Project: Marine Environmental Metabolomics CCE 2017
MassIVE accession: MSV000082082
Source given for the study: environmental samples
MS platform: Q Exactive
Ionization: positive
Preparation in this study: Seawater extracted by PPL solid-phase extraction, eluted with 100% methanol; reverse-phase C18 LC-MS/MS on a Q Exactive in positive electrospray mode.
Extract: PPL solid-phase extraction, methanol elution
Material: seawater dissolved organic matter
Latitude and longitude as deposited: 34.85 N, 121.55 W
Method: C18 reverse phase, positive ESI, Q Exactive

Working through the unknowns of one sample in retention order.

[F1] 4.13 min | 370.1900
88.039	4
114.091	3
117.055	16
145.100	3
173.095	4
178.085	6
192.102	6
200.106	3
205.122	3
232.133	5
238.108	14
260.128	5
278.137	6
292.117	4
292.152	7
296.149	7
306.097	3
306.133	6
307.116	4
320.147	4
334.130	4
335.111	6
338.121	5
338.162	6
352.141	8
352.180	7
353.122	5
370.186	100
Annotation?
Precursor loses H2O to 352.180. By mass alone: 117.055 C5H9O3+, 88.039 C3H6NO2+.

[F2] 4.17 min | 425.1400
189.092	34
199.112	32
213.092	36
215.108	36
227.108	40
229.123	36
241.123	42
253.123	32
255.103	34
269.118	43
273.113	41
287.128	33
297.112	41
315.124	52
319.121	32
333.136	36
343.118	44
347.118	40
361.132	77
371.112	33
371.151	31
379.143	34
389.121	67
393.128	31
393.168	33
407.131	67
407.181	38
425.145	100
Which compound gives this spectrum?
Reads as calcium adduct ion (CaC15H31NO8S+).

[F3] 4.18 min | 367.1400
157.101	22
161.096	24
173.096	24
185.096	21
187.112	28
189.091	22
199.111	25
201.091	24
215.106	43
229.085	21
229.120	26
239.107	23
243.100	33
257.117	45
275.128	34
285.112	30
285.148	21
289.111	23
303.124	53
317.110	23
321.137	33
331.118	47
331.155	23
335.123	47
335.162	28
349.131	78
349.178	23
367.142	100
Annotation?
Precursor loses H2O to 349.131, CH2O2 + H2O to 303.124. Ranked ion formulas (unconfirmed): C19H19N4O4+ (score 0.78, explains 72%). If right, neutral C19H18N4O4, [M+H]+. Under C19H19N4O4+: assigned ions: 349.131 C19H17N4O3+, 331.118 C19H15N4O2+, 303.124 C18H15N4O+, 285.112 C17H17O4+, 257.117 C16H17O3+, 239.107 C16H15O2+, 229.085 C14H13O3+, 215.106 C14H15O2+, 201.091 C13H13O2+, 199.111 C14H15O+, 189.091 C12H13O2+, 187.112 C13H15O+, 185.096 C13H13O+, 173.096 C12H13O+, 161.096 C11H13O+.

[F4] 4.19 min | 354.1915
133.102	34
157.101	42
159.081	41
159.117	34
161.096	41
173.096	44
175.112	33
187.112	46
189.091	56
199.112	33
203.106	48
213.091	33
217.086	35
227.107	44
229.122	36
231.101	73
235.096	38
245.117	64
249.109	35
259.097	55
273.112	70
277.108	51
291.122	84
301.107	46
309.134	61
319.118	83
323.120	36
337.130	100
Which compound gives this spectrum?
Tentative composition C18H28NO6+. This scan alone may not settle the call.
Fragment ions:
133.102 = C10H13+
159.081 = C11H11O+
159.117 = C12H15+
161.096 = C11H13O+
173.096 = C12H13O+
175.112 = C12H15O+
187.112 = C13H15O+
189.091 = C12H13O2+
203.106 = C13H15O2+
227.107 = C15H15O2+
229.122 = C15H17O2+
245.117 = C15H17O3+
259.097 = C15H15O4+ loss of C3H13NO2
273.112 = C16H17O4+ loss of C2H11NO2
277.108 = C15H17O5+ loss of C3H11NO
291.122 = C16H19O5+ loss of C2H9NO
309.134 = C16H21O6+ loss of C2H7N

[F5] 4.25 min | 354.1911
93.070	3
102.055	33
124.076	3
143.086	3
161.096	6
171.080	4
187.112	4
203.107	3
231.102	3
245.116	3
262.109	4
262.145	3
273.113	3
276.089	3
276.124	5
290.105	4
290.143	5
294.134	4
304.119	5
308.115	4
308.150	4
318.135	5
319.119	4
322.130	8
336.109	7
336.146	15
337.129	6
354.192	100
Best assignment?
Tentative composition C18H28NO6+. This scan alone may not settle the call.

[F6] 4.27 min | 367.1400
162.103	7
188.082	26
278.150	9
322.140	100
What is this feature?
Tentative composition C18H23O8+. This scan alone may not settle the call.

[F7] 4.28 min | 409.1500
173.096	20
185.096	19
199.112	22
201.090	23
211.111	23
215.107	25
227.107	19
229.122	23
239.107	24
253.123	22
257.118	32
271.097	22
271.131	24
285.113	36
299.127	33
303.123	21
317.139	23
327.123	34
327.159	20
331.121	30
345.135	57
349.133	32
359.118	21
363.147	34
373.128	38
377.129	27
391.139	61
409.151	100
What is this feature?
Likely formula C20H24O9 ([M+H]+, ion C20H25O9+).
Fragment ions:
173.096 = C12H13O+
185.096 = C13H13O+
199.112 = C14H15O+
211.111 = C15H15O+
215.107 = C14H15O2+
227.107 = C15H15O2+
229.122 = C15H17O2+
239.107 = C16H15O2+
253.123 = C17H17O2+
257.118 = C16H17O3+
271.097 = C16H15O4+
285.113 = C17H17O4+
299.127 = C18H19O4+
303.123 = C17H19O5+
317.139 = C18H21O5+ loss of C2H4O4
327.123 = C19H19O5+ loss of CH6O4
345.135 = C19H21O6+ loss of CH2O2 + H2O
373.128 = C20H21O7+ loss of 2 H2O
391.139 = C20H23O8+ loss of H2O
409.151 = C20H25O9+ (precursor)

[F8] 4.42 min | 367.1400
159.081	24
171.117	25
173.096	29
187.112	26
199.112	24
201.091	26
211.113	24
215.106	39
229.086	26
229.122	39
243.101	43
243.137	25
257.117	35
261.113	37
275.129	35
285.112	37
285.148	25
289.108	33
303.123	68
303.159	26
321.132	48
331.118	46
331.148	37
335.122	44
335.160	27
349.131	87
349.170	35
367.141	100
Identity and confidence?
Precursor loses 2 H2O to 331.118. By mass alone: 171.117 C13H15+.

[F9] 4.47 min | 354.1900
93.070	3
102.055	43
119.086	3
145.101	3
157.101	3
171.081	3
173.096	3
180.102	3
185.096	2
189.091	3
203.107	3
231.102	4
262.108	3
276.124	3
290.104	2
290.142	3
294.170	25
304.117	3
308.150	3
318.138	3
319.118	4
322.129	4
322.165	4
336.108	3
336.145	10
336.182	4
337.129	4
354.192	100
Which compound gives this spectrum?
Tentative composition C18H28NO6+. This scan alone may not settle the call.
Fragment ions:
93.070 = C7H9+
102.055 = C4H8NO2+
119.086 = C9H11+
171.081 = C12H11O+
173.096 = C12H13O+
180.102 = C10H14NO2+
185.096 = C13H13O+
189.091 = C12H13O2+
203.107 = C13H15O2+
294.170 = C16H24NO4+ loss of C2H4O2
308.150 = C16H22NO5+ loss of C2H6O
322.165 = C17H24NO5+ loss of CH4O
354.192 = C18H28NO6+ (precursor)

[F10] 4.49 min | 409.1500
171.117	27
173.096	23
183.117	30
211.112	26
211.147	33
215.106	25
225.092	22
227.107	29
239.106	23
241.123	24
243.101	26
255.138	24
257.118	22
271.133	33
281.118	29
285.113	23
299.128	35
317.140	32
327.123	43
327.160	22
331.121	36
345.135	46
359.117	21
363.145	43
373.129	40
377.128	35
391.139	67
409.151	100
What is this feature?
Tentatively Eurycomanone, C=C1C(O)C2(O)OCC34C(CC5C(C)=CC(=O)C(O)C5(C)C23)OC(=O)C(O)C14O or a related isomer (C20H24O9, [M+H]+).
Fragment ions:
171.117 = C13H15+
173.096 = C12H13O+
183.117 = C14H15+
211.112 = C15H15O+
211.147 = C16H19+
215.106 = C14H15O2+
225.092 = C15H13O2+
227.107 = C15H15O2+
239.106 = C16H15O2+
241.123 = C16H17O2+
243.101 = C15H15O3+
255.138 = C17H19O2+
257.118 = C16H17O3+
271.133 = C17H19O3+
281.118 = C18H17O3+
285.113 = C17H17O4+
299.128 = C18H19O4+
327.123 = C19H19O5+ loss of CH6O4
363.145 = C19H23O7+ loss of CH2O2
373.129 = C20H21O7+ loss of 2 H2O
391.139 = C20H23O8+ loss of H2O
409.151 = C20H25O9+ (precursor)
Structure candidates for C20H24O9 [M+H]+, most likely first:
0.19 Eurycomanone, C=C1C(O)C2(O)OCC34C(CC5C(C)=CC(=O)C(O)C5(C)C23)OC(=O)C(O)C14O
0.09 CC1C(=O)OC2C(O)C34C5CC(C(C)(C)C)C36CC(=O)OC6OC4(C(=O)O5)C12O
0.07 CC1=CC(=O)C(O)C2(C)C1CC1OC(=O)C(O)C3(O)C(C)C4(O)C(=O)OCC13C42
0.65 something else

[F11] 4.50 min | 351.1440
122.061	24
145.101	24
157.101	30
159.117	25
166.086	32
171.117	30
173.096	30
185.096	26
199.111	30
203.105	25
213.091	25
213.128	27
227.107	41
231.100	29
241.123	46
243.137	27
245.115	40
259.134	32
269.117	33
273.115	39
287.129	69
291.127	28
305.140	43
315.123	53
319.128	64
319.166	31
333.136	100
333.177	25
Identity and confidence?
Precursor loses 2 H2O to 315.123, CH2O2 + H2O to 287.129. By mass alone: 171.117 C13H15+, 159.117 C12H15+, 122.061 C7H8NO+.

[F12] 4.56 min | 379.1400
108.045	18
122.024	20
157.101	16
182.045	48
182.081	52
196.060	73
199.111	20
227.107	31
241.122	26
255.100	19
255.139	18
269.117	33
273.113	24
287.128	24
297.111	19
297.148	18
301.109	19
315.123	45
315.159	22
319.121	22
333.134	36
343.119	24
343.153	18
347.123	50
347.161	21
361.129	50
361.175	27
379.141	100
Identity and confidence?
The ion is C19H23O8+. This scan alone may not settle the call.
Fragment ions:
199.111 = C14H15O+
227.107 = C15H15O2+
241.122 = C16H17O2+
255.139 = C17H19O2+
269.117 = C17H17O3+
287.128 = C17H19O4+ loss of C2H4O4
315.123 = C18H19O5+ loss of CH2O2 + H2O
333.134 = C18H21O6+ loss of CH2O2
361.129 = C19H21O7+ loss of H2O
379.141 = C19H23O8+ (precursor)

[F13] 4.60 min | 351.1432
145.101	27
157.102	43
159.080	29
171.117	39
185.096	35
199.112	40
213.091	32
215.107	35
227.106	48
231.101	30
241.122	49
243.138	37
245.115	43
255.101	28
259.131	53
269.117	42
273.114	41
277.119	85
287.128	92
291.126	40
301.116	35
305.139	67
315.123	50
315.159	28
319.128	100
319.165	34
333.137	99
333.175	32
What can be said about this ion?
Precursor loses 2 H2O to 315.123, CH2O2 + H2O to 287.128. By mass alone: 171.117 C13H15+.

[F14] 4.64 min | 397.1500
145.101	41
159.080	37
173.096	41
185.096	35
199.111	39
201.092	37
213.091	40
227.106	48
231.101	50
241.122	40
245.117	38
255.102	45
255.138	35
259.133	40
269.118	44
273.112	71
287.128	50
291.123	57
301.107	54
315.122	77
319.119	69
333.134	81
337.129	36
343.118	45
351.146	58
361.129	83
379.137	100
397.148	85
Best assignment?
Likely formula C19H24O9 ([M+H]+, ion C19H25O9+).
Fragment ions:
159.080 = C11H11O+
173.096 = C12H13O+
185.096 = C13H13O+
199.111 = C14H15O+
201.092 = C13H13O2+
213.091 = C14H13O2+
227.106 = C15H15O2+
231.101 = C14H15O3+
241.122 = C16H17O2+
245.117 = C15H17O3+
255.102 = C16H15O3+
255.138 = C17H19O2+
259.133 = C16H19O3+
269.118 = C17H17O3+
273.112 = C16H17O4+
287.128 = C17H19O4+
291.123 = C16H19O5+
301.107 = C17H17O5+ loss of C2H8O4
315.122 = C18H19O5+ loss of CH6O4
333.134 = C18H21O6+ loss of CH2O2 + H2O
337.129 = C17H21O7+ loss of C2H4O2
343.118 = C19H19O6+ loss of 3 H2O
361.129 = C19H21O7+ loss of 2 H2O
397.148 = C19H25O9+ (precursor)

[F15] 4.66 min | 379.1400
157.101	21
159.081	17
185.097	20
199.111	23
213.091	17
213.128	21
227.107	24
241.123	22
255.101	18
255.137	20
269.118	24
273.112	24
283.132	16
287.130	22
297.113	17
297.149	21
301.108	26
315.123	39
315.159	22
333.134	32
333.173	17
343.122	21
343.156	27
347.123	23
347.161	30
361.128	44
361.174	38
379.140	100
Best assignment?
Tentative composition C19H23O8+.
Fragment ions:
159.081 = C11H11O+
185.097 = C13H13O+
199.111 = C14H15O+
213.091 = C14H13O2+
213.128 = C15H17O+
227.107 = C15H15O2+
241.123 = C16H17O2+
255.101 = C16H15O3+
255.137 = C17H19O2+
273.112 = C16H17O4+
283.132 = C18H19O3+ loss of CH4O5
297.113 = C18H17O4+ loss of CH6O4
315.123 = C18H19O5+ loss of CH2O2 + H2O
333.134 = C18H21O6+ loss of CH2O2
361.128 = C19H21O7+ loss of H2O
379.140 = C19H23O8+ (precursor)

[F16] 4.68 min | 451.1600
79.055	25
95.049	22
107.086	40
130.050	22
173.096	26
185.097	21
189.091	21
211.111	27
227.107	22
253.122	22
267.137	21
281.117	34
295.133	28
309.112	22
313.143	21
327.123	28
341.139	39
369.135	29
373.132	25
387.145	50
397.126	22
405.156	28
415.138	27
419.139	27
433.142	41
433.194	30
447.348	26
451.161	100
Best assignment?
Precursor loses CH2O2 + H2O to 387.145. By mass alone: 130.050 C5H8NO3+, 107.086 C8H11+, 95.049 C6H7O+, 79.055 C6H7+.

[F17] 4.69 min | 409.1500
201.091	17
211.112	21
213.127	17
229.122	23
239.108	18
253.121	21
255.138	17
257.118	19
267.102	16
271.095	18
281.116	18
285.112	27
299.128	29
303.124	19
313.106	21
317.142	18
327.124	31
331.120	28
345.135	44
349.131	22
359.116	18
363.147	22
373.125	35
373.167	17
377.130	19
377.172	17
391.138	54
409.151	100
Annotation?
Tentatively Eurycomanone, C=C1C(O)C2(O)OCC34C(CC5C(C)=CC(=O)C(O)C5(C)C23)OC(=O)C(O)C14O or a related isomer (C20H24O9, [M+H]+).
Fragment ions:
201.091 = C13H13O2+
211.112 = C15H15O+
213.127 = C15H17O+
229.122 = C15H17O2+
253.121 = C17H17O2+
255.138 = C17H19O2+
257.118 = C16H17O3+
267.102 = C17H15O3+
281.116 = C18H17O3+
285.112 = C17H17O4+
299.128 = C18H19O4+
313.106 = C18H17O5+ loss of C2H8O4
327.124 = C19H19O5+ loss of CH6O4
345.135 = C19H21O6+ loss of CH2O2 + H2O
391.138 = C20H23O8+ loss of H2O
409.151 = C20H25O9+ (precursor)
Structure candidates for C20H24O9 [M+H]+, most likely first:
0.19 Eurycomanone, C=C1C(O)C2(O)OCC34C(CC5C(C)=CC(=O)C(O)C5(C)C23)OC(=O)C(O)C14O
0.09 CC1C(=O)OC2C(O)C34C5CC(C(C)(C)C)C36CC(=O)OC6OC4(C(=O)O5)C12O
0.07 CC1=CC(=O)C(O)C2(C)C1CC1OC(=O)C(O)C3(O)C(C)C4(O)C(=O)OCC13C42
0.65 something else

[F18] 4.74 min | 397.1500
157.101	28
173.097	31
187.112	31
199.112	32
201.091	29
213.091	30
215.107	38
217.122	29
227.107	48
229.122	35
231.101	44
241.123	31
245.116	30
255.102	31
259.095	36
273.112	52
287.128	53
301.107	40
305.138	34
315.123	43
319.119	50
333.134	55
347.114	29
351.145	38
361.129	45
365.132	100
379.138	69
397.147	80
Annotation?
Likely formula C19H24O9 ([M+H]+, ion C19H25O9+).
Fragment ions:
173.097 = C12H13O+
187.112 = C13H15O+
199.112 = C14H15O+
201.091 = C13H13O2+
213.091 = C14H13O2+
215.107 = C14H15O2+
217.122 = C14H17O2+
227.107 = C15H15O2+
229.122 = C15H17O2+
231.101 = C14H15O3+
241.123 = C16H17O2+
255.102 = C16H15O3+
273.112 = C16H17O4+
287.128 = C17H19O4+
301.107 = C17H17O5+ loss of C2H8O4
305.138 = C17H21O5+ loss of C2H4O4
315.123 = C18H19O5+ loss of CH6O4
319.119 = C17H19O6+ loss of C2H6O3
333.134 = C18H21O6+ loss of CH2O2 + H2O
351.145 = C18H23O7+ loss of CH2O2
361.129 = C19H21O7+ loss of 2 H2O
379.138 = C19H23O8+ loss of H2O
397.147 = C19H25O9+ (precursor)

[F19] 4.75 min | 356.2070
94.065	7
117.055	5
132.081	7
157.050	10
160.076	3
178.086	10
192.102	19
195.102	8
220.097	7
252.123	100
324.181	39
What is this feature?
Likely formula C18H29NO6 ([M+H]+, ion C18H30NO6+).
Fragment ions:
94.065 = C6H8N+
117.055 = C5H9O3+
132.081 = C9H10N+
157.050 = C7H9O4+
178.086 = C10H12NO2+
192.102 = C11H14NO2+
195.102 = C11H15O3+
252.123 = C13H18NO4+
324.181 = C17H26NO5+ loss of CH4O
